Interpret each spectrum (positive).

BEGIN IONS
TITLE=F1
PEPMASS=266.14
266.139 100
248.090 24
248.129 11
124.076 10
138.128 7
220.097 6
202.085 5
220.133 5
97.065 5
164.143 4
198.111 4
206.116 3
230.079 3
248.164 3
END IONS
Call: Likely calcium adduct ion: CaC11H25NO2Na+. Retention time: 1.8 min.

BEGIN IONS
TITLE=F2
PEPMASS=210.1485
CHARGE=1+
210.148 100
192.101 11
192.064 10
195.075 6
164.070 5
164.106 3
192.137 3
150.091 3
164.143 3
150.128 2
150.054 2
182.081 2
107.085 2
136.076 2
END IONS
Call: Low-mass fragments fit 164.143 C11H18N+, 164.106 C10H14NO+, 150.091 C9H12NO+. Retention time: 1.8 min.

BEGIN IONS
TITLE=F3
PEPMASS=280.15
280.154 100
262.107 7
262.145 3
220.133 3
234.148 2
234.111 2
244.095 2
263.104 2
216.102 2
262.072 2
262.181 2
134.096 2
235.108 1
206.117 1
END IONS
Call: Not annotated. Retention time: 1.8 min.
